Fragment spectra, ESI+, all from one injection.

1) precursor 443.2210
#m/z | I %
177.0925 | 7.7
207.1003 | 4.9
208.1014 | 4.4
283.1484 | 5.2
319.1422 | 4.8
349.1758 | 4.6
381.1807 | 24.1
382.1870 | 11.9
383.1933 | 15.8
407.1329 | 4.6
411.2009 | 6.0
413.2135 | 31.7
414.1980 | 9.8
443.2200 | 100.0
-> Composition C16H32N6NaO7+; not identified further. This scan alone may not settle the call. Observed at 3.6 min.

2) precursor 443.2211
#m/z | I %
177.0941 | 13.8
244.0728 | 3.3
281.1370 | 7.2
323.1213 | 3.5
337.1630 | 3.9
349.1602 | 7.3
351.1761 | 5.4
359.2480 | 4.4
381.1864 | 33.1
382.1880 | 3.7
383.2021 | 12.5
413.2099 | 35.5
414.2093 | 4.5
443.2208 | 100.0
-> Fragment formulas: 383.2021 C14H28N6NaO5+, 381.1864 C14H26N6NaO5+, 323.1213 C13H20N2NaO6+. Composition C16H32N6NaO7+; not identified further. Observed at 3.6 min.

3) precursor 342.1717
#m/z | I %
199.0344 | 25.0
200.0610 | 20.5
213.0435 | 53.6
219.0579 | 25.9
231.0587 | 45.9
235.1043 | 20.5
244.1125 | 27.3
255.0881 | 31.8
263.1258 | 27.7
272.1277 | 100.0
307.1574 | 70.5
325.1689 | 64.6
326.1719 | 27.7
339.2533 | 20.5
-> Main product ions: 272.1277 C16H18NO3+, 244.1125 C18H14N+. Ion formula probably C20H24NO4+. Observed at 4.9 min.

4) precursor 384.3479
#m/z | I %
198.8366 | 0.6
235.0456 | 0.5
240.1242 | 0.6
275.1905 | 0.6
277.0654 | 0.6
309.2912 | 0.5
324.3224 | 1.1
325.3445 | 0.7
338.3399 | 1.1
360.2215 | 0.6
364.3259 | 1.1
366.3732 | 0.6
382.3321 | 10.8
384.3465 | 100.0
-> Ion formula probably C23H46NO3+. Observed at 6.5 min.

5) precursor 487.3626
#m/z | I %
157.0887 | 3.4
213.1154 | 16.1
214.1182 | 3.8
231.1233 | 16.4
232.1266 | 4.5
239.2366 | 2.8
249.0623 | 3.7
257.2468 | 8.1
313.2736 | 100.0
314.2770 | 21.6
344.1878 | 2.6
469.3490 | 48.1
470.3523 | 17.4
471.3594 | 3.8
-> Main product ions: 313.2736 C19H37O3+, 257.2468 C16H33O2+, 231.1233 C11H19O5+. Ion formula probably C27H51O7+. Observed at 6.7 min.

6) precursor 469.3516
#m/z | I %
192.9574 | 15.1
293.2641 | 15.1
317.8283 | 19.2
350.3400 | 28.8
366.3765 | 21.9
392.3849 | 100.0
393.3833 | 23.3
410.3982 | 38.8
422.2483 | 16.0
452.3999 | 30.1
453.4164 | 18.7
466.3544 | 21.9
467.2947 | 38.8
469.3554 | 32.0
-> Composition C27H49O6+; not identified further. This ion alone may not settle the call. Some main peaks are unassigned, so the spectrum may be mixed. Observed at 6.8 min.

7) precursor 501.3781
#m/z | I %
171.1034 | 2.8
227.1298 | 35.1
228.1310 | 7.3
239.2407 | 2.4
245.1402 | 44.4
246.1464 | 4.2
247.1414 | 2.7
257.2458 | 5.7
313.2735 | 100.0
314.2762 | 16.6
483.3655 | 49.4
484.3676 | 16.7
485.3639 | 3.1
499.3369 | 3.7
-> Ion formula probably C28H53O7+. Observed at 6.9 min.

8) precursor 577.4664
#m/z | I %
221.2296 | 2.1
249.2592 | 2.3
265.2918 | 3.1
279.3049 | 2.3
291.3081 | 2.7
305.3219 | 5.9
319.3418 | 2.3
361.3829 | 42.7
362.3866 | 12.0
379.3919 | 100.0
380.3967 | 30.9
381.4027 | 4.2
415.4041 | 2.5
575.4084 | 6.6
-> Ion formula probably C32H65O8+. Observed at 7.0 min.

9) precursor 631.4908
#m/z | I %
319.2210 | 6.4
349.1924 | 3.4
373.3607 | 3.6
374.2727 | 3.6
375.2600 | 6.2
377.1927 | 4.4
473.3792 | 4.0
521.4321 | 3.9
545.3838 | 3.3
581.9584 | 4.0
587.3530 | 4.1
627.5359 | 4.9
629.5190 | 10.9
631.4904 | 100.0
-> Ion formula probably C37H68NaO6+. This ion alone may not settle the call. Observed at 10.0 min.

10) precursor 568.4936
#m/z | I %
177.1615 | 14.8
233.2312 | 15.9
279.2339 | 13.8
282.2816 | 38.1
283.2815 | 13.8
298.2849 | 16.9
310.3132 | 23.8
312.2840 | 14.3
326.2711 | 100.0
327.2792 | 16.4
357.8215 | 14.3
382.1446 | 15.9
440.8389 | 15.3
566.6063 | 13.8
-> Ion formula probably C34H66NO5+. Observed at 10.3 min.

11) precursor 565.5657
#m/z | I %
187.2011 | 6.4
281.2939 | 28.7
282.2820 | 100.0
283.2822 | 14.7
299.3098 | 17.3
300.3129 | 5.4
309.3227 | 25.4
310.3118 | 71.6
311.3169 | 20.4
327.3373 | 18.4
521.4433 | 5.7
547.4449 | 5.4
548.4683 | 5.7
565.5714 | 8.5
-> Composition C36H73N2O2+; not identified further. Some main peaks are unassigned, so the spectrum may be mixed. Observed at 10.6 min.

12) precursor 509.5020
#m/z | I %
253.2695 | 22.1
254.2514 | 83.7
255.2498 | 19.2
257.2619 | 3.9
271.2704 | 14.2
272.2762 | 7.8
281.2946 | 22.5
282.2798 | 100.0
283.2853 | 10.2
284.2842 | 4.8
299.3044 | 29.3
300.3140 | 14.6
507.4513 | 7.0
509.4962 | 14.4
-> Assigned ions: 282.2798 C18H36NO+, 281.2946 C18H37N2+. C32H65N2O2+; most likely C32H64N2O2 as [M+H]+. No structure assigned. Observed at 10.8 min.

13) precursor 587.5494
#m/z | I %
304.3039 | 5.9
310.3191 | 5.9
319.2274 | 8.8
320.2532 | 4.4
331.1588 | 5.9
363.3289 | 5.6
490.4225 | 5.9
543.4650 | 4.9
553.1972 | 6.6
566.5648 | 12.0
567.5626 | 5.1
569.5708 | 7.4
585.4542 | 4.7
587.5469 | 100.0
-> Composition C36H72N2NaO2+; not identified further. This ion alone may not settle the call. Observed at 10.8 min.

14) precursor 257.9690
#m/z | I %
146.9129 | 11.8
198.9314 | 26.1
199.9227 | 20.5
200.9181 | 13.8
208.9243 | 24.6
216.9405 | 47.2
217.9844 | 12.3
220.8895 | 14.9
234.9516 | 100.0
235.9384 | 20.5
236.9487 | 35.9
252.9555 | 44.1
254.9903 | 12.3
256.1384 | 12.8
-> Reads as inorganic or metal-containing ion. Observed at 12.4 min.

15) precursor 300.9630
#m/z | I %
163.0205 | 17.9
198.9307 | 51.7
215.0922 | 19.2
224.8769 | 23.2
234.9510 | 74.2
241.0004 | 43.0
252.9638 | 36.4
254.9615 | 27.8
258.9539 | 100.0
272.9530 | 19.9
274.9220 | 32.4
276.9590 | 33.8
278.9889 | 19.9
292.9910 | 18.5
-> Reads as inorganic or metal-containing ion. Observed at 12.4 min.

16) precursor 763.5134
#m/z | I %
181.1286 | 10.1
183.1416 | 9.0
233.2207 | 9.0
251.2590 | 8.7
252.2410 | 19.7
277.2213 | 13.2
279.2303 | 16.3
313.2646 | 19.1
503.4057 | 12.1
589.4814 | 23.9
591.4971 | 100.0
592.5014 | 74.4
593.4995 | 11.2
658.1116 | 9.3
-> Ion formula probably C40H76O11P+. Observed at 13.3 min.

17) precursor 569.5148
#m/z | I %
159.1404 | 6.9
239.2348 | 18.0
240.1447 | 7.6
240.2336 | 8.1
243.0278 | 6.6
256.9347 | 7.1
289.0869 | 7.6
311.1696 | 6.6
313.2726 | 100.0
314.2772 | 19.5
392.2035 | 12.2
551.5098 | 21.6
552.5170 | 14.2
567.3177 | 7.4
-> Composition C35H69O5+; not identified further. Observed at 13.4 min.

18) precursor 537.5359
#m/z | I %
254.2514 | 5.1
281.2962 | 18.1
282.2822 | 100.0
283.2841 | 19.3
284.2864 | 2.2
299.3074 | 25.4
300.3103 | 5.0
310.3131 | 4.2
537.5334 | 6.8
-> Composition C34H69N2O2+; not identified further. Some main peaks are unassigned, so the spectrum may be mixed. Observed at 13.5 min.

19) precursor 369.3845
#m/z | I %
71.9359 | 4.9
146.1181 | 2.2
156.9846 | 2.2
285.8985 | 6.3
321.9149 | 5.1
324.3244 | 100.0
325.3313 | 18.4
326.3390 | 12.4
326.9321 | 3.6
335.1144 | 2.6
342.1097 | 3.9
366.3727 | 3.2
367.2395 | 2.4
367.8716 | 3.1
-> Ion formula probably C23H49N2O+. Observed at 13.7 min.

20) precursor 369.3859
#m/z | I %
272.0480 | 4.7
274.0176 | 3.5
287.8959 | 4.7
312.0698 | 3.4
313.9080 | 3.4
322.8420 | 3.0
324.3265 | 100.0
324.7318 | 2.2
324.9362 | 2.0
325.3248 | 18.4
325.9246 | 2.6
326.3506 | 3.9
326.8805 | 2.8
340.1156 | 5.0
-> Ion formula probably C23H49N2O+. Observed at 13.9 min.
Candidates for C23H48N2O [M+H]+, with the chance of each: Stearamidopropyl dimethylamine, CCCCCCCCCCCCCCCCCC(=O)NCCCN(C)C (38%); N-[3-(dimethylamino)propyl]-16-methylheptadecanamide, CC(C)CCCCCCCCCCCCCCC(=O)NCCCN(C)C (12%); none of these (50%)

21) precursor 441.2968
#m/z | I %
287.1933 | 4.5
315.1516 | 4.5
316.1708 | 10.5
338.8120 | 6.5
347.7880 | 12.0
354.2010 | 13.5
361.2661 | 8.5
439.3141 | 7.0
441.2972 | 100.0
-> Ion formula probably C26H42NaO4+. Observed at 14.0 min.

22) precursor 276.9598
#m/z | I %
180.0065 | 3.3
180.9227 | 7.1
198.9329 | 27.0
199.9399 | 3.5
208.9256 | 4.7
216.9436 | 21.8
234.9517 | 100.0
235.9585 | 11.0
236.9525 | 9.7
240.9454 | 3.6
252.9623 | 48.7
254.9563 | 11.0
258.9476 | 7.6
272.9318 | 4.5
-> Reads as inorganic or metal-containing ion. Observed at 14.5 min.

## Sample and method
Organism or sample type: Cyanobacteria
MS platform: microTOF LC
Preparation in this study: Crude extracts and 75% and 100% MeOH fractions after C8 chromatography; analysed by LC-MS on a microTOF LC instrument.
Study design: Extracts of freshwater cyanobacteria strains from a culture collection were profiled by LC-MS. Crude extracts and selected fractions (75% and 100% MeOH) after C8 chromatography were analysed. No explicit comparison is designed.
Method: microTOF LC
Setting: freshwater
Material: culture extract
Project: Freshwater Cyanobacteria Crudes and Fractions University of Hawaii at Manoa
